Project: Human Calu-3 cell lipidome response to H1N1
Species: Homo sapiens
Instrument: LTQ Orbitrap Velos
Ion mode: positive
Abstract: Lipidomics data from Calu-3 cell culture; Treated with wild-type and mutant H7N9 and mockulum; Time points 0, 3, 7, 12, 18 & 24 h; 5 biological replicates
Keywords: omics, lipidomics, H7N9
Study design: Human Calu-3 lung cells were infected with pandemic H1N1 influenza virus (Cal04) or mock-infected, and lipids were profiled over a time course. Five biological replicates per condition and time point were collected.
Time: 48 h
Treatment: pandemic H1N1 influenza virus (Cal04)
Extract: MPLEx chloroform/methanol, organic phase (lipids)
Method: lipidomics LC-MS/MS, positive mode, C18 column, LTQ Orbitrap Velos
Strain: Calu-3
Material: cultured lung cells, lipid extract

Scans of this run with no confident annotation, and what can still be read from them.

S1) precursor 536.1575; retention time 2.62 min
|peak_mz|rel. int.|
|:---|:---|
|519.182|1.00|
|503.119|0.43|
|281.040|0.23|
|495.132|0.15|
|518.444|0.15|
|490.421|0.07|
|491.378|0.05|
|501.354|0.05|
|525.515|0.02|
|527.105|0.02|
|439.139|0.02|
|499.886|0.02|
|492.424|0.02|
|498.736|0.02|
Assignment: Likely siloxane background ion. This scan alone may not settle the call. (p = 0.93)

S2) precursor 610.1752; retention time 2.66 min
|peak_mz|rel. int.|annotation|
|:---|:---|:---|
|355.030|1.00|C14H11O11+|
|565.168|0.26||
|592.353|0.11||
|371.146|0.11||
|569.507|0.09||
|604.428|0.08||
|593.326|0.06||
|221.079|0.06||
|600.820|0.06||
|281.103|0.06|C14H17O6+|
|603.593|0.05||
|509.834|0.05||
|577.185|0.04||
|566.161|0.04||
|267.048|0.04||
|559.834|0.04||
|580.641|0.04||
|498.183|0.04||
|566.944|0.04||
|355.819|0.04||
|595.496|0.03||
|518.437|0.03||
Assignment: Tentative composition C27H32NO15+. This scan alone may not settle the call. (p = 0.76)

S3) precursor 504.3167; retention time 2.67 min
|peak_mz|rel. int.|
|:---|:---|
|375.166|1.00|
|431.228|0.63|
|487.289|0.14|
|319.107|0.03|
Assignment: Neutral losses: NH3 to 487.289. Ranked ion formulas (unconfirmed): C25H46NO9+ (score 0.90, explains 77%). If right, neutral C25H42O9, [M+NH4]+. Under C25H46NO9+: fragments: 487.289 C25H43O9+, 431.228 C21H35O9+, 375.166 C17H27O9+. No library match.

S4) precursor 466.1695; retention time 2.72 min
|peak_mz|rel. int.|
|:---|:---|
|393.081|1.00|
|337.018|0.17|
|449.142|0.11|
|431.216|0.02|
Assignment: Neutral losses: NH3 to 449.142. Formula: undetermined. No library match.

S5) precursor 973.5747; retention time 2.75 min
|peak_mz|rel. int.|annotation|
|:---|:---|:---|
|487.274|1.00|C21H43O12+|
|375.161|0.56|C24H23O4+|
|431.300|0.51|C23H43O7+|
|319.102|0.11|C13H19O9+|
|961.753|0.03||
|263.057|0.03||
Assignment: Tentative composition C50H85O18+. (p = 0.54).
Ranked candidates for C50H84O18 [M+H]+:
  0.30 COC1C(OC2CCC(O)C(C)O2)C(C)C(CC(=O)OO)OC1C(C)C1OC2(CCC(C)(C3CCC(C)(C4OC(C5OC(C)(O)C(C)CC5C)CC4OC4CCC(O)C(C)O4)O3)O2)CC(O)C1C
  0.70 something else

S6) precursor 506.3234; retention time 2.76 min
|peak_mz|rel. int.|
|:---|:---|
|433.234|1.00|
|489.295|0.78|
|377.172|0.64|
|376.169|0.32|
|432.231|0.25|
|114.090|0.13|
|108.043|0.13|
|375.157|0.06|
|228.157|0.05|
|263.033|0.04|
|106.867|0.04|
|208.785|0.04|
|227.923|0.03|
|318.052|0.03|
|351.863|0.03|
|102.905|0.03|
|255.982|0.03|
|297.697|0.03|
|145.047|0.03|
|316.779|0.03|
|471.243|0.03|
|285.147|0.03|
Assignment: Neutral losses: NH3 to 489.295. Formula: undetermined. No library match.

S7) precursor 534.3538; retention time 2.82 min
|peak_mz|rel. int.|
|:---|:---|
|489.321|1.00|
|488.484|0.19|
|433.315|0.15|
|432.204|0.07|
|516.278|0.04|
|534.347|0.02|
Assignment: Ranked ion formulas (unconfirmed): C29H48N3O6+ (score 0.23, explains 58%); C27H53NO7P+ (score 0.11, explains 58%). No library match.

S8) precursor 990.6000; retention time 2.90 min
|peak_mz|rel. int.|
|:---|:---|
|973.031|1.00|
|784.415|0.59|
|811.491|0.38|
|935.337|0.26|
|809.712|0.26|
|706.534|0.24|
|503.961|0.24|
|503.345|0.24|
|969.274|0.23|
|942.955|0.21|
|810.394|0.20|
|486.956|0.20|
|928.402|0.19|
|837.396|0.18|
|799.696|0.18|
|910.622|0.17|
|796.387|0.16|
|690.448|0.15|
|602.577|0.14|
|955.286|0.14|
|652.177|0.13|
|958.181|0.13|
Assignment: Tentative composition C54H85N3NaO12+. This ion alone may not settle the call. Some main peaks are unassigned, so the spectrum may be mixed.

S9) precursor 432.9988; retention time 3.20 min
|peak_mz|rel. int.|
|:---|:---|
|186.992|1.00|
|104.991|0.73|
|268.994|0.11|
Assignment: Reads as salt cluster ion (C10H15O10Na6+). (p = 0.87)

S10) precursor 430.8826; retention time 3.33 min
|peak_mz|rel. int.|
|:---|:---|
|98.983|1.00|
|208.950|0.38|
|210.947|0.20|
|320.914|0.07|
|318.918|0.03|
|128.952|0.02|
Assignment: Likely inorganic or metal-containing ion. (p = 0.80)

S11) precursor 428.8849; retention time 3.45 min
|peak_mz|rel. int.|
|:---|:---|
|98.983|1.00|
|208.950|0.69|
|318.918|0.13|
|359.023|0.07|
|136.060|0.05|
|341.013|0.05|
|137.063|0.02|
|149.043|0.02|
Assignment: Likely inorganic or metal-containing ion. (p = 0.80)

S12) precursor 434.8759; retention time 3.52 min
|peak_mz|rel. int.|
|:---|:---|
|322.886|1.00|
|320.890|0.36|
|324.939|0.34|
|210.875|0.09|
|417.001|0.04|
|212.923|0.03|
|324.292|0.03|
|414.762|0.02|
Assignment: Likely inorganic or metal-containing ion. (p = 0.65)

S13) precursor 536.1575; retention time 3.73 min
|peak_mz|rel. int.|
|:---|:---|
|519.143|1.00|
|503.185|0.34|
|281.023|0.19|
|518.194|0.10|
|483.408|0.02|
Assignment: Likely siloxane background ion. This scan alone may not settle the call. (p = 0.93)

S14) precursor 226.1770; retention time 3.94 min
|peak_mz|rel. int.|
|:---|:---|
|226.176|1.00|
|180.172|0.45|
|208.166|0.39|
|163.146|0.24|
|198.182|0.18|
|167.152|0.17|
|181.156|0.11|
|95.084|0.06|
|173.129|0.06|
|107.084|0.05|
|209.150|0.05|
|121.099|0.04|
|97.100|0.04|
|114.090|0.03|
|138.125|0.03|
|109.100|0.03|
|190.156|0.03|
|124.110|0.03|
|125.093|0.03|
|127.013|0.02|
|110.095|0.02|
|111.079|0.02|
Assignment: Neutral losses: H2O to 208.166, CO to 198.182, CH3NO to 181.156, CH2O2 to 180.172. Formula: undetermined. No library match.

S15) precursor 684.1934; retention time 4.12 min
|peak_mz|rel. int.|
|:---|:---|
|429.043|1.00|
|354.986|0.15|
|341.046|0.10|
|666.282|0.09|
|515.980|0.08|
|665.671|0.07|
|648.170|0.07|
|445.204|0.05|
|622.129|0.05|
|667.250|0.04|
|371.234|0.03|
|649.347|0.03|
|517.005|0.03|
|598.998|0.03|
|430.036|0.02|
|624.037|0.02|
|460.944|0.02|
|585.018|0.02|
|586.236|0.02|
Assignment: Likely siloxane background ion. This scan alone may not settle the call. (p = 0.93)

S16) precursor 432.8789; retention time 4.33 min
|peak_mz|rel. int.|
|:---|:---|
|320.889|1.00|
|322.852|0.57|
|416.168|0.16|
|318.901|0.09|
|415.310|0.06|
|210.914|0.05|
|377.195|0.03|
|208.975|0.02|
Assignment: Likely inorganic or metal-containing ion. This scan alone may not settle the call. (p = 0.78)

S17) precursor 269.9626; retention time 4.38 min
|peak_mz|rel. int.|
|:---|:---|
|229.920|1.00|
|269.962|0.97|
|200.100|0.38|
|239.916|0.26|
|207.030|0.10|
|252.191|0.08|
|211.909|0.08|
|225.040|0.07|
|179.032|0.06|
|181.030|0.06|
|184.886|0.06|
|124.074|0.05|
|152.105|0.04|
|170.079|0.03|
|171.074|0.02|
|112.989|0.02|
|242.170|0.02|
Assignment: Likely inorganic or metal-containing ion. (p = 0.80)

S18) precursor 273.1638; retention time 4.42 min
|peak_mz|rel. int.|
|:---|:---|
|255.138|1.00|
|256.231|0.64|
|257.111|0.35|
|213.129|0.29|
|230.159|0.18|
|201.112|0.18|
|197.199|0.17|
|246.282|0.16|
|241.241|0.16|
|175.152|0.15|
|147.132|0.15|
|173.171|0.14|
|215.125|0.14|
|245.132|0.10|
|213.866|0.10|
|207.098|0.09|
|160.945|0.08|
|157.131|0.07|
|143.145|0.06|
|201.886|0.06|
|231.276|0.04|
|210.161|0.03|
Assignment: Neutral losses: C2H4 to 245.132, HNCO to 230.159. Formula: undetermined. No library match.

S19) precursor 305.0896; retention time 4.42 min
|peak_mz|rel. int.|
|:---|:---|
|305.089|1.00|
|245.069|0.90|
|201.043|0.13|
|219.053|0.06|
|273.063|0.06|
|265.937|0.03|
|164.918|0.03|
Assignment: Neutral losses: C2H4O2 to 245.069. Ranked ion formulas (unconfirmed): C11H18N2O6P+ (score 0.33, explains 63%). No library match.

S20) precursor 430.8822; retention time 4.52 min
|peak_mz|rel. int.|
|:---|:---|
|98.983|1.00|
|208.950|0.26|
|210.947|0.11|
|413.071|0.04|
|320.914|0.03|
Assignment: Likely inorganic or metal-containing ion. (p = 0.80)

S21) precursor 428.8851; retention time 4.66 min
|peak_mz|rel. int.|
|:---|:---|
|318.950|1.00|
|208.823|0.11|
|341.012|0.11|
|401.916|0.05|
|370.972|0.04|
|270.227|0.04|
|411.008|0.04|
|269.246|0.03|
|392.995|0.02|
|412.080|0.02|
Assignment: Likely inorganic or metal-containing ion. This scan alone may not settle the call. (p = 0.78)

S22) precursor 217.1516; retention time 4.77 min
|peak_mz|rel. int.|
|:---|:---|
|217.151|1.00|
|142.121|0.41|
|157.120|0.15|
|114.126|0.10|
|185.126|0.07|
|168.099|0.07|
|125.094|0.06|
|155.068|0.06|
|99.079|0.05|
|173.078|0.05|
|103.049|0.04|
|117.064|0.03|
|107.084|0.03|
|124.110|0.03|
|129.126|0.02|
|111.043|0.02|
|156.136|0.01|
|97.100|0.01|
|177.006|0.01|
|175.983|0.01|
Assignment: Neutral losses: CH4O to 185.126, C2H5NO2 to 142.121. Formula: undetermined. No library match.
